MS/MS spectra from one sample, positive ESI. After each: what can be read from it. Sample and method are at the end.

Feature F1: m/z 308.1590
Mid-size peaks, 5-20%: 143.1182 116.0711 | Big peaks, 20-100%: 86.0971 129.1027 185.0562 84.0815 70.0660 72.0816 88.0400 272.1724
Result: Ion formula probably C13H23N3NaO4+. The call may need more than this one scan. Estimated probability 0.56. Eluted at 479 s.

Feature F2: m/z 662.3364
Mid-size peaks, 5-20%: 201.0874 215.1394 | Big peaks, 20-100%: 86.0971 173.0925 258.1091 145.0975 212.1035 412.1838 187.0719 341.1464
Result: Fragments with one fitting formula: 173.0925 C7H13N2O3+, 145.0975 C6H13N2O2+, 86.0971 C5H12N+. No confident formula. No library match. Eluted at 483 s.

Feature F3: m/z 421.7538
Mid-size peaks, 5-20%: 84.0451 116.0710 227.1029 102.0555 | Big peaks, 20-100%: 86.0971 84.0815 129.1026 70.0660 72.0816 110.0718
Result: Fragments with one fitting formula: 110.0718 C5H8N3+, 86.0971 C5H12N+, 84.0815 C5H10N+, 72.0816 C4H10N+, 70.0660 C4H8N+. No confident formula. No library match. Eluted at 484 s.

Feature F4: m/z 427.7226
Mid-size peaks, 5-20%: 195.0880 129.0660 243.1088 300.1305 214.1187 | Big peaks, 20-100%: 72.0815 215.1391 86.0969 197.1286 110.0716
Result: Fragments with one fitting formula: 129.0660 C5H9N2O2+, 110.0716 C5H8N3+, 86.0969 C5H12N+, 72.0815 C4H10N+. No confident formula. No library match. Eluted at 485 s.

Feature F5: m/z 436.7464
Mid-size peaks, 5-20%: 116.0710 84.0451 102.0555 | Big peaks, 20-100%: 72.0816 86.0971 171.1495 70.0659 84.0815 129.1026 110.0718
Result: Fragments with one fitting formula: 110.0718 C5H8N3+, 86.0971 C5H12N+, 84.0815 C5H10N+, 72.0816 C4H10N+, 70.0659 C4H8N+. No confident formula. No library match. Eluted at 486 s.

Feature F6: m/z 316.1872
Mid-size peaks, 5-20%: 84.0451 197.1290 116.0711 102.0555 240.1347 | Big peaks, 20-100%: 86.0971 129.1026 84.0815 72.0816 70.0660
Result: Fragments: 129.1026 C6H13N2O+, 86.0971 C5H12N+, 84.0815 C5H10N+, 72.0816 C4H10N+. C14H26N3O5+; most likely C14H25N3O5 as [M+H]+. No structure assigned. Estimated probability 0.84. Eluted at 486 s.

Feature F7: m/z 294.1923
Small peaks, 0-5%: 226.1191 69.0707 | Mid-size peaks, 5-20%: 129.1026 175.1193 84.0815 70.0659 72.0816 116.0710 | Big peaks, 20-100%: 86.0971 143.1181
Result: Fragments with one fitting formula: 116.0710 C5H10NO2+, 86.0971 C5H12N+, 84.0815 C5H10N+, 72.0816 C4H10N+, 70.0659 C4H8N+. No confident formula. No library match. Eluted at 489 s.

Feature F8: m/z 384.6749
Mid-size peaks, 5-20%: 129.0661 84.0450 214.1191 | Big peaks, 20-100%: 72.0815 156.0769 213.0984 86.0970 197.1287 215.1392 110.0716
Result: Fragments with one fitting formula: 156.0769 C6H10N3O2+, 129.0661 C5H9N2O2+, 110.0716 C5H8N3+, 86.0970 C5H12N+, 72.0815 C4H10N+. No confident formula. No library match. Eluted at 489 s.

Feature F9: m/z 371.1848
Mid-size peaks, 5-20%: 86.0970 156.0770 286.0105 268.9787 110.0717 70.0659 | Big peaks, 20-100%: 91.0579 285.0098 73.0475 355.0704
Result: Fragments with one fitting formula: 156.0770 C6H10N3O2+, 110.0717 C5H8N3+, 86.0970 C5H12N+, 70.0659 C4H8N+. No confident formula. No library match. Eluted at 489 s.

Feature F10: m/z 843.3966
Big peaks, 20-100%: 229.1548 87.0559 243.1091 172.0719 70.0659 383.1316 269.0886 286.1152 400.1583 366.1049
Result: Fragments with one fitting formula: 172.0719 C6H10N3O3+, 87.0559 C3H7N2O+, 70.0659 C4H8N+. No confident formula. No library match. Eluted at 490 s.

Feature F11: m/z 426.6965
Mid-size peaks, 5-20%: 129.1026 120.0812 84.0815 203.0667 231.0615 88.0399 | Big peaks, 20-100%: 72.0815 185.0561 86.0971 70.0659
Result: Fragments with one fitting formula: 120.0812 C8H10N+, 86.0971 C5H12N+, 84.0815 C5H10N+, 72.0815 C4H10N+, 70.0659 C4H8N+. No confident formula. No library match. Eluted at 490 s.

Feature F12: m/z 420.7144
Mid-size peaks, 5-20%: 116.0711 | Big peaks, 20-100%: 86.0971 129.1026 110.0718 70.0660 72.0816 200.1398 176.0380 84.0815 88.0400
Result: Fragments with one fitting formula: 110.0718 C5H8N3+, 86.0971 C5H12N+, 84.0815 C5H10N+, 72.0816 C4H10N+, 70.0660 C4H8N+. No confident formula. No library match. Eluted at 491 s.

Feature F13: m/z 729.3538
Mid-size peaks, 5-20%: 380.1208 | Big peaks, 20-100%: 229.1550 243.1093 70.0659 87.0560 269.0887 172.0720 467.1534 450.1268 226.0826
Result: Fragments with one fitting formula: 172.0720 C6H10N3O3+, 87.0560 C3H7N2O+, 70.0659 C4H8N+. No confident formula. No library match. Eluted at 491 s.

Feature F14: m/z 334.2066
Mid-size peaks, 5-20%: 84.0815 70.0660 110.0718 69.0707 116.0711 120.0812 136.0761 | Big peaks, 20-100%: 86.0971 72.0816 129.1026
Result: Fragments with one fitting formula: 110.0718 C5H8N3+, 86.0971 C5H12N+, 84.0815 C5H10N+, 72.0816 C4H10N+, 70.0660 C4H8N+. No confident formula. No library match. Eluted at 493 s.

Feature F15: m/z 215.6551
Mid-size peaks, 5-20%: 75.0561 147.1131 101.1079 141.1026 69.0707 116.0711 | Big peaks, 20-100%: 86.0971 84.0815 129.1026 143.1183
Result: No confident formula. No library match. Eluted at 493 s.

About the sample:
Organism or sample type: Mus musculus
Instrument: Q-Exactive
Study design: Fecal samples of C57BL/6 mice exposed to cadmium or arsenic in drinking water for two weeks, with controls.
Sample metadata: medium: drinking water; strain: C57BL/6; time: 2 weeks exposure; material: feces; method: nanoLC Q-Exactive positive DDA
Title: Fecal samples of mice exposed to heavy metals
